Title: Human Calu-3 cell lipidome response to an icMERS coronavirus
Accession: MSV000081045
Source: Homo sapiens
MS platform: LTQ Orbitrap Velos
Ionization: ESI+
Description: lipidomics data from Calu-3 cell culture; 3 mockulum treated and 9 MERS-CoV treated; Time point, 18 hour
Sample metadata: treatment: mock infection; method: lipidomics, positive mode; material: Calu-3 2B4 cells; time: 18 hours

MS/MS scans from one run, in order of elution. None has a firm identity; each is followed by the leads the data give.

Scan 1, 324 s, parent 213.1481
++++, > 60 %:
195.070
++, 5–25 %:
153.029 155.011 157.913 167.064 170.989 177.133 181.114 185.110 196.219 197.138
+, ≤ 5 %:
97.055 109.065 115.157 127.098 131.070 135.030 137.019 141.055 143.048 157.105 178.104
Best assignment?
Ion formula C12H21O3+; adduct and structure open. A better scan would help confirm this. Much of the strong signal is not assigned to this ion.

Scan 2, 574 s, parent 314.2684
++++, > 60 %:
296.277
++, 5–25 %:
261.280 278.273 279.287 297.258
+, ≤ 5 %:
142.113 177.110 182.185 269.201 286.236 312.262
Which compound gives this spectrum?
Tentative composition C18H36NO3+. Much of the strong signal is not assigned to this ion.

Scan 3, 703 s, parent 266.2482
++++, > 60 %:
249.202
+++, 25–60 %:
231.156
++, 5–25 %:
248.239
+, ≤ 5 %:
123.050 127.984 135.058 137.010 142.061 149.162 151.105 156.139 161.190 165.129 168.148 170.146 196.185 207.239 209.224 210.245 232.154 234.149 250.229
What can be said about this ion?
Tentative composition C17H32NO+. A better scan would help confirm this. Much of the strong signal is not assigned to this ion.

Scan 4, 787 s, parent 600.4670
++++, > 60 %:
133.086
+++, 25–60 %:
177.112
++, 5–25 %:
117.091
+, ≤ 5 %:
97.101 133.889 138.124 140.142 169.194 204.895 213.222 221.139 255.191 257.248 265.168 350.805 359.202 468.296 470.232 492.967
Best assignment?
Likely Polidocanol, CCCCCCCCCCCCOCCOCCOCCOCCOCCOCCOCCOCCOCCO or a close isomer (C30H62O10, [M+NH4]+).
Peaks:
  117.091 C6H13O2+
  133.086 C6H13O3+
  177.112 C8H17O4+
  257.248 C16H33O2+
Candidates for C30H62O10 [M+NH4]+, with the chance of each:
  89% Polidocanol, CCCCCCCCCCCCOCCOCCOCCOCCOCCOCCOCCOCCOCCO
  11% not listed

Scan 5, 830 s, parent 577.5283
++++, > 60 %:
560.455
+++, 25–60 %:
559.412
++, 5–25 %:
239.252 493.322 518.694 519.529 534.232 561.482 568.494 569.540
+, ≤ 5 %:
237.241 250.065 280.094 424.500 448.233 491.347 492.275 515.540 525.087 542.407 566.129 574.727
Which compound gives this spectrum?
Tentative composition C36H69N2O3+. Another ion of the same compound would help confirm this. Much of the strong signal is not assigned to this ion.

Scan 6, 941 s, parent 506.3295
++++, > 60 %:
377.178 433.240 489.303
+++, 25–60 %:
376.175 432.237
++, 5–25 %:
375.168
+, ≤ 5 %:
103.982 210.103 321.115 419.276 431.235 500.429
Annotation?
Precursor loses NH3 to 489.303.

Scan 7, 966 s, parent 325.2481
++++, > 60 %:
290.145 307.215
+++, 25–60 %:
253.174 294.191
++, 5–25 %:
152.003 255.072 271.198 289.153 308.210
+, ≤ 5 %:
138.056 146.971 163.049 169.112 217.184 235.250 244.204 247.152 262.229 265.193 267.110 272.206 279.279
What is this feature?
Tentative composition C18H33N2O3+. A better scan would help confirm this. Much of the strong signal is not assigned to this ion.

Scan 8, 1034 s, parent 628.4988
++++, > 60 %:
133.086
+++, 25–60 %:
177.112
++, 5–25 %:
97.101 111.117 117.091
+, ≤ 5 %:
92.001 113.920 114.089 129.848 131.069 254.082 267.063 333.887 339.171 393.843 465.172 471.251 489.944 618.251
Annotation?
Likely formula C32H66O10 ([M+NH4]+, ion C32H70NO10+).
Peaks:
  97.101 C7H13+
  111.117 C8H15+
  117.091 C6H13O2+
  133.086 C6H13O3+
  177.112 C8H17O4+
Candidates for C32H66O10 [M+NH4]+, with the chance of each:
  30% CCCCCCCCCCCCCCOCCOCCOCCOCCOCCOCCOCCOCCOCCO
  70% not listed

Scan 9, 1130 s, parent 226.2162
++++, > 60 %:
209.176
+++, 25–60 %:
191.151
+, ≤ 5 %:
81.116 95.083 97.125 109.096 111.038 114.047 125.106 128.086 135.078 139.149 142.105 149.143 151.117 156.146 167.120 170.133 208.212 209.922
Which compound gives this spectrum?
Tentative composition C14H28NO+.

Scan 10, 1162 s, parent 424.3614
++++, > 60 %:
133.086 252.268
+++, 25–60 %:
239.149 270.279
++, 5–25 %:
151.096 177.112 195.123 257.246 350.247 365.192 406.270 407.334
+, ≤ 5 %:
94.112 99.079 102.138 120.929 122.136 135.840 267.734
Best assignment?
Precursor loses NH3 to 407.334. Low-mass fragments fit 133.086 C6H13O3+. Often a marker: 133.086 (polyethylene glycol unit); isomers are possible.

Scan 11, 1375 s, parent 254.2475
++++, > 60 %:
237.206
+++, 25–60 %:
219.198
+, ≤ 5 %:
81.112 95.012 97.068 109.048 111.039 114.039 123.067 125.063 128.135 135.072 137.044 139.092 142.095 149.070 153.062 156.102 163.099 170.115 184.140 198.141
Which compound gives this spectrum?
Ion formula C16H32NO+; adduct and structure open. A better scan would help confirm this. Much of the strong signal is not assigned to this ion.

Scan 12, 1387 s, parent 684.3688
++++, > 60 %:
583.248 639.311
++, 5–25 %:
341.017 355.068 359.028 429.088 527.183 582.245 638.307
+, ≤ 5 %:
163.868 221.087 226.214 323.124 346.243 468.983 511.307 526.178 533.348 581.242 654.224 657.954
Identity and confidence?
Reads as siloxane background ion.

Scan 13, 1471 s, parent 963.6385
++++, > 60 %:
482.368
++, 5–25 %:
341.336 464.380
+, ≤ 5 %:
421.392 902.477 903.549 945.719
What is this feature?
Likely the lipid LPE 18:0 (C23H48NO7P, [2M+H]+). Another ion of the same compound would help confirm this.

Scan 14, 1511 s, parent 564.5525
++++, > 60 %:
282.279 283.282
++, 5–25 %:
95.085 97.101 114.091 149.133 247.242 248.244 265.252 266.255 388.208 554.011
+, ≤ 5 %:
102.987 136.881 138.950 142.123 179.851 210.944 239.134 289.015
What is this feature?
Tentative composition C36H71N2O2+. What was isolated is the M+1 isotope of that ion.

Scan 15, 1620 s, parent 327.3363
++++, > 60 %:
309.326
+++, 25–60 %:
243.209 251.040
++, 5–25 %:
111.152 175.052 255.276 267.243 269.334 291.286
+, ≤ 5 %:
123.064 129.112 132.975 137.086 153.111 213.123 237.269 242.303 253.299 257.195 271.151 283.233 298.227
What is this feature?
Tentative composition C20H43N2O+.
Peaks:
  309.326 C20H41N2+
